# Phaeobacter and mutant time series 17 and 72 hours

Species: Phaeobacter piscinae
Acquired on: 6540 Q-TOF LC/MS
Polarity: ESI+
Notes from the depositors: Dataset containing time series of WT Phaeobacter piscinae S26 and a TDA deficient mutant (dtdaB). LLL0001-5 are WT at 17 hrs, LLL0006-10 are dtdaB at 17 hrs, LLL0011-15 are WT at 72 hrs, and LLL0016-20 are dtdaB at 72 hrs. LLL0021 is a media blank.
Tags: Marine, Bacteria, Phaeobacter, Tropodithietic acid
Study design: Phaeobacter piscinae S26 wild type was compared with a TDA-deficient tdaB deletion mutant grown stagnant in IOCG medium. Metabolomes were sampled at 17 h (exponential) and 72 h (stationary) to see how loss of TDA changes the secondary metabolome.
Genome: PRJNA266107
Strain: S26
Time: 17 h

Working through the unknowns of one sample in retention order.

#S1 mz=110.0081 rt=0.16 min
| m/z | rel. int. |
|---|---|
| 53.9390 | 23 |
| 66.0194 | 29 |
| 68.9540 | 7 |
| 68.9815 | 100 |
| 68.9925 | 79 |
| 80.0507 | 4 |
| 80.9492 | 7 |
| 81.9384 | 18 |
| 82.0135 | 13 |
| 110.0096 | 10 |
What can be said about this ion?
Tentative composition CH4NO5+. Some main peaks are unassigned, so the spectrum may be mixed.

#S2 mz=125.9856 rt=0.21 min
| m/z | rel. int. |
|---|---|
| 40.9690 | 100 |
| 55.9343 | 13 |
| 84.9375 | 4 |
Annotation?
Reads as inorganic or metal-containing ion. A better scan would help confirm this.

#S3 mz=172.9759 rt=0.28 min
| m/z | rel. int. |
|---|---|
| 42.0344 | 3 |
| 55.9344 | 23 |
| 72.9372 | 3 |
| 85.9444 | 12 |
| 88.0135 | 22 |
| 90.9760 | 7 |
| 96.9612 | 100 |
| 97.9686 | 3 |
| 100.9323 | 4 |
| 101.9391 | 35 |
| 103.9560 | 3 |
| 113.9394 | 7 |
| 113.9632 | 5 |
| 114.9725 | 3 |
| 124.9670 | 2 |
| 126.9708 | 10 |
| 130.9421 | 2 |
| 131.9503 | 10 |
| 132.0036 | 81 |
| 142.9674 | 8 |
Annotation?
Reads as inorganic or metal-containing ion.

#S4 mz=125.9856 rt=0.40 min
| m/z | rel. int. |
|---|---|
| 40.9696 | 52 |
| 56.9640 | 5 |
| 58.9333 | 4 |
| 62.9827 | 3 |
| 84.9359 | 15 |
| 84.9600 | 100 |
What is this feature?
Reads as inorganic or metal-containing ion.

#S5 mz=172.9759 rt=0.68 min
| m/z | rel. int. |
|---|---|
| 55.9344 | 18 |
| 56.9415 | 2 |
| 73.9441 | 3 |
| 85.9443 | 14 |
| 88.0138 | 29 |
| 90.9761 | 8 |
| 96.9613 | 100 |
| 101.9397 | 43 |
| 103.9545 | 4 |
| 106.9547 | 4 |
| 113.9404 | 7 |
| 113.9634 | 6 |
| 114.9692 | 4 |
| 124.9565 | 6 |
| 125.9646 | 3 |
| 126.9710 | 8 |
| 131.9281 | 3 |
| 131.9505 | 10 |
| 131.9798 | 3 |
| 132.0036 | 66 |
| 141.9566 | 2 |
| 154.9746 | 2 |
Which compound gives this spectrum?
Reads as inorganic or metal-containing ion.

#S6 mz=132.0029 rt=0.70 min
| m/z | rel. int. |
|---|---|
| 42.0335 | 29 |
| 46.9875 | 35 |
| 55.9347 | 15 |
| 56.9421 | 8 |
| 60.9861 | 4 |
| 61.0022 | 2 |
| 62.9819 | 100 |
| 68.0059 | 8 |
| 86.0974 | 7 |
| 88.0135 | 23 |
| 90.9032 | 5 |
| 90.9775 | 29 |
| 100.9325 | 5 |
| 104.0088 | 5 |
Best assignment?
Reads as inorganic or metal-containing ion.

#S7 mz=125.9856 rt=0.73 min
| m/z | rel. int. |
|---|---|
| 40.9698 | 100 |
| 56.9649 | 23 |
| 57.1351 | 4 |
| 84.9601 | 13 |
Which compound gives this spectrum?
Probably not a sample metabolite as such: calcium adduct ion, CaC3H4NO2+.

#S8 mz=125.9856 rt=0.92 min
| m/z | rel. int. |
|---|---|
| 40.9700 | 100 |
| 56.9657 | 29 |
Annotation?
Reads as inorganic or metal-containing ion. A better scan would help confirm this.

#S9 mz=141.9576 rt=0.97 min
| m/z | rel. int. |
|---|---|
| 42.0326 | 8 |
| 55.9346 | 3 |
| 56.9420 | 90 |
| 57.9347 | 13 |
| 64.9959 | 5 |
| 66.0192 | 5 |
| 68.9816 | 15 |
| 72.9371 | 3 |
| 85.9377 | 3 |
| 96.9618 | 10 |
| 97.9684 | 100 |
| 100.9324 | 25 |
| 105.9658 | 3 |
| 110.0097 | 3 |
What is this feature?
Reads as inorganic or metal-containing ion.

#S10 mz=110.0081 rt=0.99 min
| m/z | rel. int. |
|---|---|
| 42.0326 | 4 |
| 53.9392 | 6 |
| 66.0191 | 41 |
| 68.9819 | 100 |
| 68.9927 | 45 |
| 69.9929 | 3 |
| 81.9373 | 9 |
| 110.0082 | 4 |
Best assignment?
Tentative composition CH4NO5+. Some main peaks are unassigned, so the spectrum may be mixed.

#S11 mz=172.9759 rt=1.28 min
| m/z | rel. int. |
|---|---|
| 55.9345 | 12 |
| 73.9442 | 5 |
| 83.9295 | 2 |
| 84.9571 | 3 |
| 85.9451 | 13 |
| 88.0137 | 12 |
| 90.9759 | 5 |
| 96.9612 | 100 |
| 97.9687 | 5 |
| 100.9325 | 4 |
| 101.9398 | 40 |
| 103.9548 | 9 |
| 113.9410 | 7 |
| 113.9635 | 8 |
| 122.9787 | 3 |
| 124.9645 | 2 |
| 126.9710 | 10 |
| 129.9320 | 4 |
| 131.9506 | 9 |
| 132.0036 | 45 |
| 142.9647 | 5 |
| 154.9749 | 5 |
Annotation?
Reads as inorganic or metal-containing ion.

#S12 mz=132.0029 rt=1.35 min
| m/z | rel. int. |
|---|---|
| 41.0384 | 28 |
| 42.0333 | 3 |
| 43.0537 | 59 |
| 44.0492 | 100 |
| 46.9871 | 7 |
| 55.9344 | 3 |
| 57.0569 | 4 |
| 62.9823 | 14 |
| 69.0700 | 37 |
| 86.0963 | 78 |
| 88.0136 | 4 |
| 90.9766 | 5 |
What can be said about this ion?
Probably not a sample metabolite as such: salt cluster ion, C3H4NO2Na2+. A better scan would help confirm this.

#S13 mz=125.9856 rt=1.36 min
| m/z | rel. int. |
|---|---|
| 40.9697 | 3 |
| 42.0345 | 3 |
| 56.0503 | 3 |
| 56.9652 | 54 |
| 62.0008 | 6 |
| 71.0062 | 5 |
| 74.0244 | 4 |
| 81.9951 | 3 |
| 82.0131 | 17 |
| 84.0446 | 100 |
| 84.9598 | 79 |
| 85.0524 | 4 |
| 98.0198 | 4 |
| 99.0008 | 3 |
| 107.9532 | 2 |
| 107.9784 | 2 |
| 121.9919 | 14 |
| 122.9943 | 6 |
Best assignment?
Reads as inorganic or metal-containing ion. A better scan would help confirm this.

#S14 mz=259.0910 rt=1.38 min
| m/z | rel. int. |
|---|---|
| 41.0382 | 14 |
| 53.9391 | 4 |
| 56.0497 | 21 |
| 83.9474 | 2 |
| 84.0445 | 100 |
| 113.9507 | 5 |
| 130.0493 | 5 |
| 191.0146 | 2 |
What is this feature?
Tentative composition C10H15N2O6+.
Assigned peaks: 41.0382 C3H5+ | 56.0497 C3H6N+ | 84.0445 C4H6NO+ | 130.0493 C5H8NO3+

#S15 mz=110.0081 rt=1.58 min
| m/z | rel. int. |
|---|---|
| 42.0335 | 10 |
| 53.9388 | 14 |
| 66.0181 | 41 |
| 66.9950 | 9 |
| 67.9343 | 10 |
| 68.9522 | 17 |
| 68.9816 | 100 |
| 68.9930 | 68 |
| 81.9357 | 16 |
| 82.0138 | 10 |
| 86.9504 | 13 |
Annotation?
Tentative composition CH4NO5+. Some main peaks are unassigned, so the spectrum may be mixed.

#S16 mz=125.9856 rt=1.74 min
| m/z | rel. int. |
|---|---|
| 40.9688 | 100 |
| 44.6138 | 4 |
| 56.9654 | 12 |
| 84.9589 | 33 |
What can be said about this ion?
Reads as inorganic or metal-containing ion.

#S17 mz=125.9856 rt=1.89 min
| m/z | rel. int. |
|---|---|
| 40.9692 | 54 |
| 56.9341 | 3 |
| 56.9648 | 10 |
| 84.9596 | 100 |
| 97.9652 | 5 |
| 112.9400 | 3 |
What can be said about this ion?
Reads as inorganic or metal-containing ion.

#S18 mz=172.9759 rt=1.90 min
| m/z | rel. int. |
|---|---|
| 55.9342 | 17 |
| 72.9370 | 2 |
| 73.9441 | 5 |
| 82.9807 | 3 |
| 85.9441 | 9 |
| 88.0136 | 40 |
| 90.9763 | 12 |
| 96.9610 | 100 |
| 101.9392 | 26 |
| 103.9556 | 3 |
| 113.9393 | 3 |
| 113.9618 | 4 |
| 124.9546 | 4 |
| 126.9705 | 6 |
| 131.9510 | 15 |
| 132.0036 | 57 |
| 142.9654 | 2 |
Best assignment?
Reads as inorganic or metal-containing ion.

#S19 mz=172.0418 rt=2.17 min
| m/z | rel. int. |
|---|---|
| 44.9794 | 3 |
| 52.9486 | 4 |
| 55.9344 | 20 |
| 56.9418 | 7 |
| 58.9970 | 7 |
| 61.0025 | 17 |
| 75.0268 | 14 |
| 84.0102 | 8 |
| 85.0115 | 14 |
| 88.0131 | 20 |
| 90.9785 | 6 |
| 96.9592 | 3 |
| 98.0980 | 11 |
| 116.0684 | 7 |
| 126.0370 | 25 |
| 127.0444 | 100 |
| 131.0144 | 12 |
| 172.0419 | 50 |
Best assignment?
Likely formula C7H9NO2S ([M+H]+, ion C7H10NO2S+).
Candidates for C7H9NO2S [M+H]+, with the chance of each: 2-(2-methyl-1,3-thiazol-5-yl)propanoic acid, Cc1ncc(C(C)C(=O)O)s1, p=4% | CC=CC1=NC(C(=O)O)CS1, p=3% | 2-(2,4-dimethyl-1,3-thiazol-5-yl)acetic acid, Cc1nc(C)c(CC(=O)O)s1, p=3% | other, p=90%
Assigned peaks: 75.0268 C3H7S+ | 85.0115 C4H5S+ | 126.0370 C6H8NS+ | 172.0419 precursor

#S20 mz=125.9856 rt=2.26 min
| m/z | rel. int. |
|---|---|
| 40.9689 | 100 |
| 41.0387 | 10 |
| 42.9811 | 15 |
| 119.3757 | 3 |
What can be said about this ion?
Reads as inorganic or metal-containing ion. A better scan would help confirm this.

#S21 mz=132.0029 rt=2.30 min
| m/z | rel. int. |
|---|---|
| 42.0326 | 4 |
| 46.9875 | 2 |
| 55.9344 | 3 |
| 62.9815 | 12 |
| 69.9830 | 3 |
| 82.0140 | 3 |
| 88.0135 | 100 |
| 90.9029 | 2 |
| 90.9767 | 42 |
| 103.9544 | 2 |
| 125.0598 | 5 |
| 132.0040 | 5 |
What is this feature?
Reads as inorganic or metal-containing ion. A better scan would help confirm this.

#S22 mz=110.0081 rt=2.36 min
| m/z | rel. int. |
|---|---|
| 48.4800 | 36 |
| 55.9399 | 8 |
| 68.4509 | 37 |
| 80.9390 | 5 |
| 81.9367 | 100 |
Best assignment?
Reads as inorganic or metal-containing ion. A better scan would help confirm this.
